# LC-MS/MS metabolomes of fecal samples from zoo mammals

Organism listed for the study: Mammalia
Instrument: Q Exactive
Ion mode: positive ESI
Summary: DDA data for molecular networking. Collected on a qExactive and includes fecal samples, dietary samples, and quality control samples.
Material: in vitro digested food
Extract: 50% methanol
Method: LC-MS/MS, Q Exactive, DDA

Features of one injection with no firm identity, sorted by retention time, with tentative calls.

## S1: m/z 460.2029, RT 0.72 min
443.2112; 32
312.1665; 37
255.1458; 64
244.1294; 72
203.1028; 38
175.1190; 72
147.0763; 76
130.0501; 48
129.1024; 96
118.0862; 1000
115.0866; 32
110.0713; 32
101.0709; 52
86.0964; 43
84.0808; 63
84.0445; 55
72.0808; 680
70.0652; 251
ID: Fragments with one fitting formula: 147.0763 C5H11N2O3+, 129.1024 C6H13N2O+, 118.0862 C5H12NO2+, 101.0709 C4H9N2O+, 84.0808 C5H10N+, 84.0445 C4H6NO+, 72.0808 C4H10N+, 70.0652 C4H8N+. Commonly read as 70.0652 (proline immonium), though other structures fit. Formula: undetermined. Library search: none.

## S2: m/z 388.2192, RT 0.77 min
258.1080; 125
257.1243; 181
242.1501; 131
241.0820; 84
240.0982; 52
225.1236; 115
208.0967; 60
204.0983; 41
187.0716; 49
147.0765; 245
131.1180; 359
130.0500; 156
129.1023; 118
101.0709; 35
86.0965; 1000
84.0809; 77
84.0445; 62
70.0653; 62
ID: [M+H]+ of C16H29N5O6; a weak lead is Leu-Gln-Gln, CC(C)CC(N)C(=O)NC(CCC(N)=O)C(=O)NC(CCC(N)=O)C(=O)O or something close to it. Class: Polypeptides.
Peak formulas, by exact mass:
70.0653: C4H8N+
84.0445: C4H6NO+
84.0809: C5H10N+
86.0965: C5H12N+
129.1023: C6H13N2O+
130.0500: C5H8NO3+
131.1180: C6H15N2O+
147.0765: C5H11N2O3+
187.0716: C7H11N2O4+
204.0983: C7H14N3O4+
208.0967: C11H14NO3+
225.1236: C11H17N2O3+
240.0982: C10H14N3O4+
241.0820: C10H13N2O5+
242.1501: C11H20N3O3+
257.1243: C10H17N4O4+
258.1080: C10H16N3O5+

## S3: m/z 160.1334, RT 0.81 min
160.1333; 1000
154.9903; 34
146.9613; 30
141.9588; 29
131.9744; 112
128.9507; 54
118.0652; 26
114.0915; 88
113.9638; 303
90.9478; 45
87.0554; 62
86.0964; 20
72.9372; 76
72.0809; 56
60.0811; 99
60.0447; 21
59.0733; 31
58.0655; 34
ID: Best ion formula, uncertain: C8H18NO2+.

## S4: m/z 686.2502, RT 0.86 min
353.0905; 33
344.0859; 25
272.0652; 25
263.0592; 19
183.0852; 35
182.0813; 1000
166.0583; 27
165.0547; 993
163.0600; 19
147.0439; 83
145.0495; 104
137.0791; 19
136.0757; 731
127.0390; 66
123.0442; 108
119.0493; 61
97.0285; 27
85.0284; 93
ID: Fragments with one fitting formula: 145.0495 C6H9O4+, 136.0757 C8H10NO+, 127.0390 C6H7O3+, 123.0442 C7H7O2+, 85.0284 C4H5O2+. Commonly read as 136.0757 (tyrosine immonium), though other structures fit. Ranked ion formulas (unconfirmed): C35H41N3NaO8S+, score 0.28. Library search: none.

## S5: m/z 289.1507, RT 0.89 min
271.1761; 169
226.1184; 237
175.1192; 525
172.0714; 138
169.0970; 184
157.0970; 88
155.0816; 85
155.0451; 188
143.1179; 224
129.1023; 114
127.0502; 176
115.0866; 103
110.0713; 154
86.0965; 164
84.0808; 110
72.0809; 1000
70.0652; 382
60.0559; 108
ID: Likely formula C11H20N4O5 ([M+H]+, ion C11H21N4O5+).
Peak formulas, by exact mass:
70.0652: C4H8N+
72.0809: C4H10N+
84.0808: C5H10N+
86.0965: C5H12N+
110.0713: C5H8N3+
115.0866: C5H11N2O+
127.0502: C5H7N2O2+
129.1023: C6H13N2O+
143.1179: C7H15N2O+
155.0451: C6H7N2O3+
155.0816: C7H11N2O2+
157.0970: C7H13N2O2+
169.0970: C8H13N2O2+
172.0714: C6H10N3O3+
175.1192: C6H15N4O2+
226.1184: C10H16N3O3+ loss of CH5NO2

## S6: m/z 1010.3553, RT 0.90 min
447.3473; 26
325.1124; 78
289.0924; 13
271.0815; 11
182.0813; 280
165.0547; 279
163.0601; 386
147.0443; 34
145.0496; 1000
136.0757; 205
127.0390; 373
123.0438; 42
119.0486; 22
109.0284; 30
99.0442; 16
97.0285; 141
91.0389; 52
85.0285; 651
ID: Fragments with one fitting formula: 163.0601 C6H11O5+, 145.0496 C6H9O4+, 136.0757 C8H10NO+, 127.0390 C6H7O3+, 97.0285 C5H5O2+, 91.0389 C3H7O3+, 85.0285 C4H5O2+. Commonly read as 163.0601 (hexose oxonium), 136.0757 (tyrosine immonium), though other structures fit. Formula: undetermined. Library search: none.

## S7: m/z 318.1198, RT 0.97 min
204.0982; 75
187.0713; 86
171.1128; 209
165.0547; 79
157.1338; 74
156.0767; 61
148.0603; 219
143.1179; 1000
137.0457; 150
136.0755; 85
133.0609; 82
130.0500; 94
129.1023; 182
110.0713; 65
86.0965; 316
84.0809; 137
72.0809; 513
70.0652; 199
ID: Ranked ion formulas (unconfirmed): C14H16N5O4+, score 0.65. The first would be C14H15N5O4 as [M+H]+. Assuming C14H16N5O4+: fragments: 187.0713 C7H11N2O4+, 165.0547 C9H9O3+, 156.0767 C6H10N3O2+, 148.0603 C5H10NO4+, 137.0457 C5H5N4O+, 136.0755 C8H10NO+, 133.0609 C4H9N2O3+, 130.0500 C5H8NO3+, 110.0713 C5H8N3+, 84.0809 C5H10N+, 72.0809 C4H10N+, 70.0652 C4H8N+. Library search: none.

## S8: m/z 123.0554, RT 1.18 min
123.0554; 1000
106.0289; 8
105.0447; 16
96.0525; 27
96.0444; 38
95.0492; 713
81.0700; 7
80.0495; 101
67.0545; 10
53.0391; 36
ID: The ion is C6H7N2O+.

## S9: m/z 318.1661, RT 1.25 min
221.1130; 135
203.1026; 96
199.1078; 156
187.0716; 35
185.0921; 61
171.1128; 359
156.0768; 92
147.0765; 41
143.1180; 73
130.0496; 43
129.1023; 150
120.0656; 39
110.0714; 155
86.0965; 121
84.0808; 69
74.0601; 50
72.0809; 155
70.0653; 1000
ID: [M+H]+ of C13H23N3O6; a weak lead is Pro-Thr-Thr, CC(O)C(NC(=O)C(NC(=O)C1CCCN1)C(C)O)C(=O)O or something close to it.
Ranked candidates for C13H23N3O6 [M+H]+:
Pro-Thr-Thr, CC(O)C(NC(=O)C(NC(=O)C1CCCN1)C(C)O)C(=O)O 54%
none of these 46%
Peak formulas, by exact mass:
70.0653: C4H8N+
72.0809: C4H10N+
74.0601: C3H8NO+
84.0808: C5H10N+
86.0965: C5H12N+
110.0714: C5H8N3+
129.1023: C6H13N2O+
130.0496: C5H8NO3+
143.1180: C7H15N2O+
147.0765: C5H11N2O3+
156.0768: C6H10N3O2+
171.1128: C8H15N2O2+
185.0921: C8H13N2O3+
199.1078: C9H15N2O3+
203.1026: C8H15N2O4+
221.1130: C8H17N2O5+ loss of C5H7NO

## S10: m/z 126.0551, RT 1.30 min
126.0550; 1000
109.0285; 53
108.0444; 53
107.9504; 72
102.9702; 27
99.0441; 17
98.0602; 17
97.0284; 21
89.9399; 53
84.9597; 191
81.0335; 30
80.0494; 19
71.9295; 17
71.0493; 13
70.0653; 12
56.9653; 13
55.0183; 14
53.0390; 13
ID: Best ion formula, uncertain: C6H8NO2+.

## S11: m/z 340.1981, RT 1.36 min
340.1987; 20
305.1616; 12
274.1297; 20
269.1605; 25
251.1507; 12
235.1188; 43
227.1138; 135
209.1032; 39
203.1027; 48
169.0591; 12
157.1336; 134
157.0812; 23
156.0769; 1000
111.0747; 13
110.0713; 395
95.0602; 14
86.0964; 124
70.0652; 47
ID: [M+H]+ of C15H25N5O4; a weak lead is CCC(C)C(NC(=O)C(C)N)C(=O)NC(Cc1cnc[nH]1)C(=O)O or something close to it. Class: Polypeptides.
Ranked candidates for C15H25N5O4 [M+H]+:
CCC(C)C(NC(=O)C(C)N)C(=O)NC(Cc1cnc[nH]1)C(=O)O 43%
CC(C)CC(NC(=O)C(C)N)C(=O)NC(Cc1cnc[nH]1)C(=O)O 5%
none of these 52%
Peak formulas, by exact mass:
70.0652: C4H8N+
86.0964: C5H12N+
110.0713: C5H8N3+
156.0769: C6H10N3O2+
157.1336: C8H17N2O+
203.1027: C8H15N2O4+
227.1138: C9H15N4O3+
235.1188: C11H15N4O2+
340.1987: C15H26N5O4+ precursor

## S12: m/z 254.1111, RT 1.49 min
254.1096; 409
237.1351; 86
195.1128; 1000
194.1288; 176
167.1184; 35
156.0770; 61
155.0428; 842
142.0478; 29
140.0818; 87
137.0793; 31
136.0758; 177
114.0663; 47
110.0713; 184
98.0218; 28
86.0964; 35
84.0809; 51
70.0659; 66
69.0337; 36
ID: Likely formula C9H17N3O4 ([M+Na]+, ion C9H17N3NaO4+). Class: Carboxylic acids and derivatives. This scan alone may not settle the call.
Ranked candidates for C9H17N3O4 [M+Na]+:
H-Val-Asn-OH, CC(C)C(N)C(=O)NC(CC(N)=O)C(=O)O 18%
none of these 82%
Peak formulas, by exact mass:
70.0659: C4H8N+
84.0809: C5H10N+
110.0713: C5H8N3+
114.0663: C4H8N3O+
136.0758: C8H10NO+
140.0818: C6H10N3O+
155.0428: C4H8N2NaO3+ loss of C5H9NO
156.0770: C6H10N3O2+ loss of C3H7NaO2
254.1096: C9H17N3NaO4+ precursor

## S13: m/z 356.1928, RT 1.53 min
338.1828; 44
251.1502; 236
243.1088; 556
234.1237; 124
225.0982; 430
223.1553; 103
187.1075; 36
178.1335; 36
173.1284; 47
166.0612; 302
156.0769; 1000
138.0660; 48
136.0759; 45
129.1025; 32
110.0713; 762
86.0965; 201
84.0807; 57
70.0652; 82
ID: [M+H]+ of C15H25N5O5; a weak lead is CC(C)CC(N)C(=O)NC(Cc1cnc[nH]1)C(=O)NC(CO)C(=O)O or something close to it. Class: Polypeptides.
Ranked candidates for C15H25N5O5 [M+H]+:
CC(C)CC(N)C(=O)NC(Cc1cnc[nH]1)C(=O)NC(CO)C(=O)O 24%
none of these 76%
Peak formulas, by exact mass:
70.0652: C4H8N+
84.0807: C5H10N+
86.0965: C5H12N+
110.0713: C5H8N3+
136.0759: C8H10NO+
138.0660: C6H8N3O+
156.0769: C6H10N3O2+
166.0612: C7H8N3O2+
173.1284: C8H17N2O2+
223.1553: C11H19N4O+
225.0982: C9H13N4O3+
234.1237: C12H16N3O2+
243.1088: C9H15N4O4+
251.1502: C12H19N4O2+
338.1828: C15H24N5O4+ loss of H2O

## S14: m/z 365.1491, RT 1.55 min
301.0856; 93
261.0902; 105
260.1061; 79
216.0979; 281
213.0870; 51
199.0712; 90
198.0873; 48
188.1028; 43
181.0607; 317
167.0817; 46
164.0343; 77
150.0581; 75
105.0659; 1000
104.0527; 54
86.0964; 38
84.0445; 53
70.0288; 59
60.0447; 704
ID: [M+H]+ of C13H24N4O6S; a weak lead is Ser-Gln-Met, CSCCC(NC(=O)C(CCC(N)=O)NC(=O)C(N)CO)C(=O)O or something close to it. Class: Polypeptides.
Ranked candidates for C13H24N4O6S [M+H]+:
Ser-Gln-Met, CSCCC(NC(=O)C(CCC(N)=O)NC(=O)C(N)CO)C(=O)O 69%
none of these 31%
Peak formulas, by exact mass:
60.0447: C2H6NO+
70.0288: C3H4NO+
84.0445: C4H6NO+
104.0527: C4H10NS+
105.0659: C3H9N2O2+
150.0581: C5H12NO2S+
164.0343: C8H6NO3+
167.0817: C8H11N2O2+
181.0607: C8H9N2O3+
188.1028: C7H14N3O3+
198.0873: C8H12N3O3+
199.0712: C8H11N2O4+
213.0870: C9H13N2O4+
216.0979: C8H14N3O4+
260.1061: C10H18N3O3S+
261.0902: C10H17N2O4S+
301.0856: C12H17N2O5S+ loss of CH8N2O

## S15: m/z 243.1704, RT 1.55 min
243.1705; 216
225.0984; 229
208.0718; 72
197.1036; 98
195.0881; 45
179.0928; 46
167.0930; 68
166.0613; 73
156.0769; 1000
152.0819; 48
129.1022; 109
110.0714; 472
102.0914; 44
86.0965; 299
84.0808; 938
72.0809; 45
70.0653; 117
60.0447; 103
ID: Best ion formula, uncertain: C12H23N2O3+.

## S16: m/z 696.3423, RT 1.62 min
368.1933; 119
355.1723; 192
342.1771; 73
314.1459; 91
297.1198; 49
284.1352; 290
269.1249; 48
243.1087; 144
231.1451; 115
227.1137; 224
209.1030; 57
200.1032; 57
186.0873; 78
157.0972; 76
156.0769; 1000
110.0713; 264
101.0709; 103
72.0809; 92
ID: Fragments with one fitting formula: 157.0972 C7H13N2O2+, 156.0769 C6H10N3O2+, 110.0713 C5H8N3+, 101.0709 C4H9N2O+, 72.0809 C4H10N+. Commonly read as 110.0713 (histidine immonium), though other structures fit. Formula: undetermined. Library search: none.

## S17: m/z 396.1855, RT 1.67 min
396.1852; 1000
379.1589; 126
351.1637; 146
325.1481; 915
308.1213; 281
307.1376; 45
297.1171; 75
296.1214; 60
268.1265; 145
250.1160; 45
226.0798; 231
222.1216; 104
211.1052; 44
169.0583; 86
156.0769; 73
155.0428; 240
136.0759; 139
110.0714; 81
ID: Best ion formula, uncertain: C15H27N5NaO6+.
Peak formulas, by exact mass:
110.0714: C5H8N3+
136.0759: C8H10NO+
155.0428: C4H8N2NaO3+
156.0769: C6H10N3O2+
169.0583: C5H10N2NaO3+
211.1052: C8H16N2NaO3+
222.1216: C9H17N3NaO2+
226.0798: C7H13N3NaO4+
250.1160: C10H17N3NaO3+
268.1265: C10H19N3NaO4+
296.1214: C11H19N3NaO5+
297.1171: C10H18N4NaO5+ loss of C5H9NO
307.1376: C12H20N4NaO4+ loss of C3H7NO2
308.1213: C12H19N3NaO5+ loss of C3H8N2O
325.1481: C12H22N4NaO5+ loss of C3H5NO
351.1637: C14H24N4NaO5+ loss of CH3NO
379.1589: C15H24N4NaO6+ loss of NH3
396.1852: C15H27N5NaO6+ precursor

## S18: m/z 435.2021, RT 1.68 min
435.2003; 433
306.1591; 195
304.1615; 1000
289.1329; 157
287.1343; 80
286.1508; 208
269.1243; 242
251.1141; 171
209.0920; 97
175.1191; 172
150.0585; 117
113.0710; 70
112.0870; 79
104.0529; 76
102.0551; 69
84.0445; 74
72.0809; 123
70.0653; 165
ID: [M+H]+ of C16H30N6O6S; a weak lead is Glu-Arg-Met, CSCCC(NC(=O)C(CCCN=C(N)N)NC(=O)C(N)CCC(=O)O)C(=O)O or something close to it. Class: Polypeptides.
Ranked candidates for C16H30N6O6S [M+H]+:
Glu-Arg-Met, CSCCC(NC(=O)C(CCCN=C(N)N)NC(=O)C(N)CCC(=O)O)C(=O)O 55%
none of these 45%
Peak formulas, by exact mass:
70.0653: C4H8N+
72.0809: C4H10N+
84.0445: C4H6NO+
102.0551: C4H8NO2+
104.0529: C4H10NS+
112.0870: C5H10N3+
113.0710: C5H9N2O+
150.0585: C5H12NO2S+
175.1191: C6H15N4O2+
209.0920: C10H13N2O3+
251.1141: C11H15N4O3+
269.1243: C11H17N4O4+
286.1508: C11H20N5O4+
287.1343: C11H19N4O5+
289.1329: C11H21N4O3S+
304.1615: C11H22N5O5+
306.1591: C11H24N5O3S+
435.2003: C16H31N6O6S+ precursor

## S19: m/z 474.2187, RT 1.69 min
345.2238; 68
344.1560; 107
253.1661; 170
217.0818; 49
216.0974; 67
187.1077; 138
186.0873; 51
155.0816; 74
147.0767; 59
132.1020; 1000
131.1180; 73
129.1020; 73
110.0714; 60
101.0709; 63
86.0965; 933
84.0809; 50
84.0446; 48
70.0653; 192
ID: Best ion formula, uncertain: C19H32N5O9+. Another ion of the same compound would help confirm this.
Peak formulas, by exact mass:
70.0653: C4H8N+
84.0446: C4H6NO+
84.0809: C5H10N+
86.0965: C5H12N+
101.0709: C4H9N2O+
110.0714: C5H8N3+
129.1020: C6H13N2O+
131.1180: C6H15N2O+
132.1020: C6H14NO2+
147.0767: C5H11N2O3+
155.0816: C7H11N2O2+
186.0873: C7H12N3O3+
187.1077: C8H15N2O3+
216.0974: C8H14N3O4+
217.0818: C8H13N2O5+
253.1661: C12H21N4O2+
344.1560: C13H22N5O6+

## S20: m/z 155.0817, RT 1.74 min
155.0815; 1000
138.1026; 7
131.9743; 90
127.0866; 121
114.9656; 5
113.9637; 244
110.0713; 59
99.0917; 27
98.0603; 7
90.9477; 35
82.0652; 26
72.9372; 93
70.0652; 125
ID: The ion is C7H11N2O2+.

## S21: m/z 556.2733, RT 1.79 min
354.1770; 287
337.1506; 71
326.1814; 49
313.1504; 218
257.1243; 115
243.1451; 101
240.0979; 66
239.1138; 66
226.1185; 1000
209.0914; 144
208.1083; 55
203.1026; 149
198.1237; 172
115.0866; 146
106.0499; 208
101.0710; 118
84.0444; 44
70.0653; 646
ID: Likely formula C23H37N7O9 ([M+H]+, ion C23H38N7O9+). This scan alone may not settle the call.
Peak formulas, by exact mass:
70.0653: C4H8N+
84.0444: C4H6NO+
101.0710: C4H9N2O+
106.0499: C3H8NO3+
115.0866: C5H11N2O+
198.1237: C9H16N3O2+
203.1026: C8H15N2O4+
208.1083: C10H14N3O2+
209.0914: C10H13N2O3+
226.1185: C10H16N3O3+
239.1138: C10H15N4O3+
240.0979: C10H14N3O4+
243.1451: C10H19N4O3+
257.1243: C10H17N4O4+

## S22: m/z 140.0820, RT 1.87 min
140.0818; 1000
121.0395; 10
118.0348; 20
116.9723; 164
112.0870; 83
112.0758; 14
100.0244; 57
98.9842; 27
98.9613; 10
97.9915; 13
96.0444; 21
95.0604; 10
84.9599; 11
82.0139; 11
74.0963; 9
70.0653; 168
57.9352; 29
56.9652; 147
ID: Best ion formula, uncertain: C6H10N3O+.

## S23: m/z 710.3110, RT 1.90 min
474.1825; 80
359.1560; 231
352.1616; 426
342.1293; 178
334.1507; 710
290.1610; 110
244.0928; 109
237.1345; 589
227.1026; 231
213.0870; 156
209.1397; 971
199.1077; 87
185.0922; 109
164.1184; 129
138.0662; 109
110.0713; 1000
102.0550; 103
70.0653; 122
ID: Fragments with one fitting formula: 164.1184 C9H14N3+, 138.0662 C6H8N3O+, 110.0713 C5H8N3+, 102.0550 C4H8NO2+, 70.0653 C4H8N+. Commonly read as 110.0713 (histidine immonium), though other structures fit. Ranked ion formulas (unconfirmed): C28H48N5O16+, score 0.16. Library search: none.

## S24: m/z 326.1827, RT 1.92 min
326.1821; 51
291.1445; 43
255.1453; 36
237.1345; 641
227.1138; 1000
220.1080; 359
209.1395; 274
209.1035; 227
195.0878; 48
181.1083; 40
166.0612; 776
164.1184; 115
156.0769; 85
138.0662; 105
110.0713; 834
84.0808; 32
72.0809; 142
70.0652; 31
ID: [M+H]+ of C14H23N5O4; a weak lead is CC(NC(=O)C(Cc1cnc[nH]1)NC(=O)C(N)C(C)C)C(=O)O or something close to it. Class: Polypeptides.
Ranked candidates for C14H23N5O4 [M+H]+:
CC(NC(=O)C(Cc1cnc[nH]1)NC(=O)C(N)C(C)C)C(=O)O 66%
none of these 34%
Peak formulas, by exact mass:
72.0809: C4H10N+
110.0713: C5H8N3+
138.0662: C6H8N3O+
156.0769: C6H10N3O2+
164.1184: C9H14N3+
166.0612: C7H8N3O2+
195.0878: C8H11N4O2+
209.1035: C9H13N4O2+
209.1395: C10H17N4O+
220.1080: C11H14N3O2+
227.1138: C9H15N4O3+ loss of C5H9NO
237.1345: C11H17N4O2+ loss of C3H7NO2
291.1445: C14H19N4O3+ loss of H2O + NH3
326.1821: C14H24N5O4+ precursor

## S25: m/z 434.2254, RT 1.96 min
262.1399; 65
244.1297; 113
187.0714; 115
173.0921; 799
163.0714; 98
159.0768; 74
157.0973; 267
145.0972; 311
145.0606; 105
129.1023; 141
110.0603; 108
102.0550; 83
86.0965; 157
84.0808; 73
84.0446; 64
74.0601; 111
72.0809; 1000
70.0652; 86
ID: Best ion formula, uncertain: C17H32N5O8+. This scan alone may not settle the call.
Peak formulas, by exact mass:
70.0652: C4H8N+
72.0809: C4H10N+
74.0601: C3H8NO+
84.0446: C4H6NO+
84.0808: C5H10N+
86.0965: C5H12N+
102.0550: C4H8NO2+
110.0603: C6H8NO+
129.1023: C6H13N2O+
145.0606: C5H9N2O3+
145.0972: C6H13N2O2+
157.0973: C7H13N2O2+
159.0768: C6H11N2O3+
163.0714: C5H11N2O4+
173.0921: C7H13N2O3+
187.0714: C7H11N2O4+
244.1297: C10H18N3O4+
262.1399: C10H20N3O5+
